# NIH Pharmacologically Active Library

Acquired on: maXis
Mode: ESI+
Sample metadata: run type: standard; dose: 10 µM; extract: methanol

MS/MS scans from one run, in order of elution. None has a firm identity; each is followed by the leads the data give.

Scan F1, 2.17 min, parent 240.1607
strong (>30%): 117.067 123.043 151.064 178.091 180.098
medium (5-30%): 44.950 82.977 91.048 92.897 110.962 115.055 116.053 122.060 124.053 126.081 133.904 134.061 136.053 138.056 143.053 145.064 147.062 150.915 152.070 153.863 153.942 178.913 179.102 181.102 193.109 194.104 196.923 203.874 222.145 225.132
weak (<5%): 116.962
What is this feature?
[M+H]+ of C13H21NO3; best candidate, uncertain: isoetharine, CCC(NC(C)C)C(O)c1ccc(O)c(O)c1. Much of the strong signal is not assigned to this ion.

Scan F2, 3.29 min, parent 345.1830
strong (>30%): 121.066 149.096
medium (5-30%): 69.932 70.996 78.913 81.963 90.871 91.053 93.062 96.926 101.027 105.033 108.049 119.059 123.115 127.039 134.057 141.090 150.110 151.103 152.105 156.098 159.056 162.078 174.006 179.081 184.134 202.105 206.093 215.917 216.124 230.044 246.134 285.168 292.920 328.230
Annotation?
Likely Formoterol, COc1ccc(CC(C)NCC(O)c2ccc(O)c(NC=O)c2)cc1 or a close isomer (C19H24N2O4, [M+H]+).
Annotated peaks: m/z 91.053 C7H7+; m/z 105.033 C7H5O+; m/z 119.059 C7H7N2+; m/z 121.066 C8H9O+; m/z 123.115 C9H15+; m/z 127.039 C6H7O3+; m/z 141.090 C8H13O2+; m/z 149.096 C10H13O+ loss of C9H12N2O3; m/z 152.105 C9H14NO+ loss of C10H11NO3; m/z 159.056 C9H7N2O+ loss of C10H18O3; m/z 179.081 C9H11N2O2+ loss of C10H14O2; m/z 184.134 C10H18NO2+ loss of C9H7NO2; m/z 202.105 C9H16NO4+ loss of C10H9N; m/z 230.044 C12H8NO4+ loss of C7H17N
Ranked candidates for C19H24N2O4 [M+H]+: Formoterol, COc1ccc(CC(C)NCC(O)c2ccc(O)c(NC=O)c2)cc1, p=0.34; COc1cccc(CC(C)NCC(O)c2ccc(O)c(NC=O)c2)c1, p=0.08; Cc1cc(CC(C)NCC(O)c2ccc(O)c(NC=O)c2)ccc1O (in silico), p=0.03; something else, p=0.55

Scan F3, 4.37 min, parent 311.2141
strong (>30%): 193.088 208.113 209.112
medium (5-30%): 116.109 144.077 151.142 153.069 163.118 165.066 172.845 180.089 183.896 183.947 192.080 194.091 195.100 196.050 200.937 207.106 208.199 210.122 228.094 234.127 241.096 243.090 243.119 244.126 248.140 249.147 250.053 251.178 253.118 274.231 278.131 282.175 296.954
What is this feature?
Ion formula probably C20H27N2O+. Much of the strong signal is not assigned to this ion.

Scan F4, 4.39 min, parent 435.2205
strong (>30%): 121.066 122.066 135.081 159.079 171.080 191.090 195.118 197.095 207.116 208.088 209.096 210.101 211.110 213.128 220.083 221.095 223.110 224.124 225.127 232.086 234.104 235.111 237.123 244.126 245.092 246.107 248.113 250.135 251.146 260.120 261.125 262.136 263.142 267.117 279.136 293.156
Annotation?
Likely flunisolide, CC1(C)OC2CC3C4CC(F)C5=CC(=O)C=CC5(C)C4C(O)CC3(C)C2(C(=O)CO)O1 or a close isomer (C24H31FO6, [M+H]+). Likely class: Steroids and steroid derivatives.
Annotated peaks: m/z 191.090 C8H15O5+; m/z 261.125 C16H18FO2+ loss of C8H14O4; m/z 263.142 C16H20FO2+ loss of C8H12O4; m/z 279.136 C16H20FO3+ loss of C8H12O3; m/z 293.156 C17H22FO3+ loss of C7H10O3
Ranked candidates for C24H31FO6 [M+H]+: flunisolide, CC1(C)OC2CC3C4CC(F)C5=CC(=O)C=CC5(C)C4C(O)CC3(C)C2(C(=O)CO)O1, p=0.34; Triamcinolone acetonide, CC1(C)OC2CC3C4CCC5=CC(=O)C=CC5(C)C4(F)C(O)CC3(C)C2(C(=O)CO)O1, p=0.11; Paramethasone acetate, CC(=O)OCC(=O)C1(O)C(C)CC2C3CC(F)C4=CC(=O)C=CC4(C)C3C(O)CC21C, p=0.06; CC(=O)OC1(C(=O)CO)C(C)CC2C3CCC4=CC(=O)C=CC4(C)C3(F)C(O)CC21C, p=0.04; something else, p=0.45

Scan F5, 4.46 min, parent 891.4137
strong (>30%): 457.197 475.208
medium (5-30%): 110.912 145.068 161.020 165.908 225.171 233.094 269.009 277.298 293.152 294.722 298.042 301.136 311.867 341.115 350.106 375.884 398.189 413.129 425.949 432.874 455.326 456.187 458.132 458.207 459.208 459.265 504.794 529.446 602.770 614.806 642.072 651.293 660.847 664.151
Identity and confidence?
Likely flunisolide, CC1(C)OC2CC3C4CC(F)C5=CC(=O)C=CC5(C)C4C(O)CC3(C)C2(C(=O)CO)O1 or a close isomer (C24H31FO6, [2M+Na]+). This ion alone may not settle the call.

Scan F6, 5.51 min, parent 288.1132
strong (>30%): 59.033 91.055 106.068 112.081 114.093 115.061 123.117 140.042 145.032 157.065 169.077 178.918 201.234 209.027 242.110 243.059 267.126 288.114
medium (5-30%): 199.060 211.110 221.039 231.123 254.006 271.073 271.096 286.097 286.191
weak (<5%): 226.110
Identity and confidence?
Ion formula probably C17H19ClNO+. A better scan would help confirm this. Much of the strong signal is not assigned to this ion.

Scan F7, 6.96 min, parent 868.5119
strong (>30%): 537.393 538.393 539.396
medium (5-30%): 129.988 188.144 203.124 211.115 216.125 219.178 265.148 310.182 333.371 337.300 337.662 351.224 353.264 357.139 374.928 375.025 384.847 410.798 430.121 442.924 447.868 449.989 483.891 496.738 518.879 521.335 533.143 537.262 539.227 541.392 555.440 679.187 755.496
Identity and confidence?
Ion formula probably C45H74NO15+. A better scan would help confirm this.
Annotated peaks: m/z 188.144 C13H18N+; m/z 211.115 C8H19O6+; m/z 216.125 C10H18NO4+; m/z 353.264 C21H37O4+; m/z 357.139 C13H25O11+; m/z 521.335 C26H49O10+; m/z 533.143 C22H29O15+; m/z 539.227 C23H39O14+; m/z 555.440 C36H59O4+; m/z 755.496 C41H71O12+ loss of C4H3NO3
